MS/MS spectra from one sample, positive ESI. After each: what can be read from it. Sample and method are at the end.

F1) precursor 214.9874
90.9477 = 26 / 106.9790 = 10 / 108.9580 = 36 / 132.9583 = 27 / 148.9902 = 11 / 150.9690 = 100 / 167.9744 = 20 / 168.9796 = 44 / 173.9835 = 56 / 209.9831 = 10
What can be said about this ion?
Reads as inorganic or metal-containing ion. Confidence 0.80. Observed at 16 s.

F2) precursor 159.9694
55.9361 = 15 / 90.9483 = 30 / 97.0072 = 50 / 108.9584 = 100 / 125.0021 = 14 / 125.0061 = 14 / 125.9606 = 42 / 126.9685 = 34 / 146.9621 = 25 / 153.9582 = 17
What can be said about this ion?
Reads as inorganic or metal-containing ion. Confidence 0.80. Observed at 17 s.

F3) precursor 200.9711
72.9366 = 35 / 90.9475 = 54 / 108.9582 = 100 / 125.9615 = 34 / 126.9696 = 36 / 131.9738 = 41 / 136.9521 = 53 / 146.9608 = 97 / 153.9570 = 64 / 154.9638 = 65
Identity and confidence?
Reads as inorganic or metal-containing ion. Confidence 0.80. Observed at 19 s.

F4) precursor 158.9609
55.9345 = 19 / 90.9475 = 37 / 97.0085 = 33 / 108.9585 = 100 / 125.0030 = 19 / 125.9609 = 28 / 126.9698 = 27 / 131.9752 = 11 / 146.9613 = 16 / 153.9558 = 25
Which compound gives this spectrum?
Reads as inorganic or metal-containing ion. Confidence 0.80. Observed at 20 s.

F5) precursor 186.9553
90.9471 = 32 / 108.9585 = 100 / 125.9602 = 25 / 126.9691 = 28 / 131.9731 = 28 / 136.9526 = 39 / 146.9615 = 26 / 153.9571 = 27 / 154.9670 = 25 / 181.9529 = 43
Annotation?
Reads as inorganic or metal-containing ion. Confidence 0.80. Observed at 23 s.

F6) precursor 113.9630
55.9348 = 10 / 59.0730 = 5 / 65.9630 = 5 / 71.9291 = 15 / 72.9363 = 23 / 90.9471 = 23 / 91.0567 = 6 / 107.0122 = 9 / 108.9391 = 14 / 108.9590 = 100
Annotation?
Reads as inorganic or metal-containing ion. Confidence 0.80. Observed at 25 s.

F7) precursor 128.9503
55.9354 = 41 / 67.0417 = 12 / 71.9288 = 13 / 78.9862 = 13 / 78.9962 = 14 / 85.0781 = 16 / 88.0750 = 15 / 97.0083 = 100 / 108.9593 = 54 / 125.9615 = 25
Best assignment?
Tentative composition C2H3Cl2O2+. Much of the strong signal is not assigned to this ion. Observed at 27 s.

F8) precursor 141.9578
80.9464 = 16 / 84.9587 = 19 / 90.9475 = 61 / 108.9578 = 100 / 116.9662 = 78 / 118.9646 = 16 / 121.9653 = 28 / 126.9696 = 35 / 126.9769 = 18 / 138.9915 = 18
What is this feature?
Reads as inorganic or metal-containing ion. Confidence 0.65. Observed at 32 s.

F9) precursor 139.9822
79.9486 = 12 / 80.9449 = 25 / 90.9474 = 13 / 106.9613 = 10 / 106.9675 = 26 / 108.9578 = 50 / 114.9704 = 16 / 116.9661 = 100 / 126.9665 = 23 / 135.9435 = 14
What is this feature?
Reads as inorganic or metal-containing ion. Confidence 0.65. Observed at 35 s.

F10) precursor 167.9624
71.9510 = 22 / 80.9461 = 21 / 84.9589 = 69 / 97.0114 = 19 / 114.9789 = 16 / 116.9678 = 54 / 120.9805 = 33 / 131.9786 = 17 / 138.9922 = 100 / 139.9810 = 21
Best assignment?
Reads as inorganic or metal-containing ion. Confidence 0.65. Observed at 39 s.

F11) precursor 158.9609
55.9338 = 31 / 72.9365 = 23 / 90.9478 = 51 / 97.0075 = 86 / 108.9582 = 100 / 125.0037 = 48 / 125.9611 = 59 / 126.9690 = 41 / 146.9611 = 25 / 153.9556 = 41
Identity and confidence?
Reads as inorganic or metal-containing ion. Confidence 0.80. Observed at 44 s.

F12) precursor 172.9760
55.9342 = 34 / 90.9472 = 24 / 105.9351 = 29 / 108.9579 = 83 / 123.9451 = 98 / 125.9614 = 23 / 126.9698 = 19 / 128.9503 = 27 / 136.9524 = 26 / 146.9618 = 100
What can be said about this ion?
Reads as inorganic or metal-containing ion. Confidence 0.80. Observed at 46 s.

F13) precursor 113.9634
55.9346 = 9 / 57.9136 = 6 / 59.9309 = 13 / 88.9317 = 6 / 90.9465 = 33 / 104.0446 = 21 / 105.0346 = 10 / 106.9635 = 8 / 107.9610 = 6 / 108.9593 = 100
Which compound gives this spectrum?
Reads as inorganic or metal-containing ion. Confidence 0.80. Observed at 51 s.

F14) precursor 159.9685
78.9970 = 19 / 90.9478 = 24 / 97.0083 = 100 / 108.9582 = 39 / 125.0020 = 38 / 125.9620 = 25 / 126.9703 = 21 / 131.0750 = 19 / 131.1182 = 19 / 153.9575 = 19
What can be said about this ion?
Reads as inorganic or metal-containing ion. Confidence 0.80. Observed at 55 s.

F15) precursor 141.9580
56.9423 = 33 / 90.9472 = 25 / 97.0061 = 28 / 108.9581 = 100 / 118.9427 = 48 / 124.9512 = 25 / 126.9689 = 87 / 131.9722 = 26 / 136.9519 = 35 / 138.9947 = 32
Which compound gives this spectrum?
Reads as inorganic or metal-containing ion. Confidence 0.65. Observed at 56 s.

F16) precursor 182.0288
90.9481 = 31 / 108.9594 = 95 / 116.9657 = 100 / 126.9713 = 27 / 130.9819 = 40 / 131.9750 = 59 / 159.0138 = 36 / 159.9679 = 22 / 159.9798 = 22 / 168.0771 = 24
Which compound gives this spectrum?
Reads as inorganic or metal-containing ion. Confidence 0.65. Observed at 57 s.

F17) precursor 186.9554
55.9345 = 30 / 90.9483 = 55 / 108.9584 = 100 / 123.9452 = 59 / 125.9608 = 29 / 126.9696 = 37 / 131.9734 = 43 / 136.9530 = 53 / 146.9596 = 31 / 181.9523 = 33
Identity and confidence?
Reads as inorganic or metal-containing ion. Confidence 0.80. Observed at 61 s.

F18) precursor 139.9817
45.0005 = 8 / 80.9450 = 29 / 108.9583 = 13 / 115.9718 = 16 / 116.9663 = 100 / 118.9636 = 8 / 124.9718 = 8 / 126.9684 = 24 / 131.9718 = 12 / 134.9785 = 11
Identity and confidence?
Reads as inorganic or metal-containing ion. Confidence 0.65. Observed at 80 s.

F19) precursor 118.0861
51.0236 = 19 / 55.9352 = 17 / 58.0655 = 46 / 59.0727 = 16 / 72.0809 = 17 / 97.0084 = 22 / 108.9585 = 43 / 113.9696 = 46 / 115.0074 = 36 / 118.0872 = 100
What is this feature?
Peaks explained: 72.0809 C4H10N+, 58.0655 C3H8N+, 51.0236 C4H3+. Composition C5H12NO2+; not identified further. Observed at 81 s.

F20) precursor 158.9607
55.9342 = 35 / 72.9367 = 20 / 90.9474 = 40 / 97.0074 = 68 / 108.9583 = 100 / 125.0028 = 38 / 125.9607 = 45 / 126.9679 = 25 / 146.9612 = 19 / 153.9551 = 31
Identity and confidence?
Reads as inorganic or metal-containing ion. Confidence 0.80. Observed at 81 s.

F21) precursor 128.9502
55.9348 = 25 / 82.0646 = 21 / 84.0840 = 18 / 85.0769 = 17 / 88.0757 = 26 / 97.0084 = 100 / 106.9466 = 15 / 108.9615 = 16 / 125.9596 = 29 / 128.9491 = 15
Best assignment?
Tentative composition C2H3Cl2O2+. Much of the strong signal is not assigned to this ion. Observed at 82 s.

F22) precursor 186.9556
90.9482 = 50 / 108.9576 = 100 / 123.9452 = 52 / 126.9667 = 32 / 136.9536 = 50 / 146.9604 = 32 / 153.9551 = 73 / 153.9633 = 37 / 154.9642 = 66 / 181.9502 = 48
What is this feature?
Reads as inorganic or metal-containing ion. Confidence 0.80. Observed at 98 s.

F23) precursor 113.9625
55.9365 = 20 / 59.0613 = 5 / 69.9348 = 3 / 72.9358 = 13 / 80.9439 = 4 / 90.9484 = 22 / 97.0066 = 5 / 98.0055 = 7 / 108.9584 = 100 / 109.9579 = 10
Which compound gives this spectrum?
Reads as inorganic or metal-containing ion. Confidence 0.80. Observed at 102 s.

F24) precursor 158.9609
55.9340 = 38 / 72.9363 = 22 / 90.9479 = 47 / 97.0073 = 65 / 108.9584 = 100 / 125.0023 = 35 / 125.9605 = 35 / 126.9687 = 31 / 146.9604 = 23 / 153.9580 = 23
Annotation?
Reads as inorganic or metal-containing ion. Confidence 0.80. Observed at 103 s.

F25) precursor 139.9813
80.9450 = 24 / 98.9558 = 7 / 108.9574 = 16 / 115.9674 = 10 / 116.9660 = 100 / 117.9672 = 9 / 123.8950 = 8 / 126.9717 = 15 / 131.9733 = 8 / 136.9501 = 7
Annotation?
Reads as inorganic or metal-containing ion. Confidence 0.65. Observed at 104 s.

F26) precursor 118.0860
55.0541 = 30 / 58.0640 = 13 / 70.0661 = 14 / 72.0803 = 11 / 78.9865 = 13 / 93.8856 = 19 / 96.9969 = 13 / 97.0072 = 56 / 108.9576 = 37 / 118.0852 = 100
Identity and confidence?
Main product ions: 72.0803 C4H10N+, 55.0541 C4H7+. Tentative composition C5H12NO2+. Observed at 107 s.

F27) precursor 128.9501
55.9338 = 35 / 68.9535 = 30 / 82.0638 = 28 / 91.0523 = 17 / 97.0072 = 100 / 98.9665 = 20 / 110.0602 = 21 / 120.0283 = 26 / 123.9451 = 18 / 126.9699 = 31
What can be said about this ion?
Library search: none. No confident formula. Observed at 123 s.

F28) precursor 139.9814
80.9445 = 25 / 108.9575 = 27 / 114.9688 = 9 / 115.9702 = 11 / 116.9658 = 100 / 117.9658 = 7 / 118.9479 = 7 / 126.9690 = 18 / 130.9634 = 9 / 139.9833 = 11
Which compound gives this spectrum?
Reads as inorganic or metal-containing ion. Confidence 0.65. Observed at 128 s.

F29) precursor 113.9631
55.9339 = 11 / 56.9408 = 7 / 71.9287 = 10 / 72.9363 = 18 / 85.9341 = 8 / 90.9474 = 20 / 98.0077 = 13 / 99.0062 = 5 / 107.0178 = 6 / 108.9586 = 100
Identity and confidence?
Reads as inorganic or metal-containing ion. Confidence 0.80. Observed at 129 s.

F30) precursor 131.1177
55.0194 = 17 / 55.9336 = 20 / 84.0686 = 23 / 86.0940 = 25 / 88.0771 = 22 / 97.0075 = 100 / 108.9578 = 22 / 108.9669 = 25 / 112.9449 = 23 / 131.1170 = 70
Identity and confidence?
Ion C6H15N2O+, likely [M+H]+ of C6H14N2O; structure open. Much of the strong signal is not assigned to this ion. Observed at 131 s.

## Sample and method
Mass spectrometer: UHPLC-ESI-MS qTof
Run type: blank
Title: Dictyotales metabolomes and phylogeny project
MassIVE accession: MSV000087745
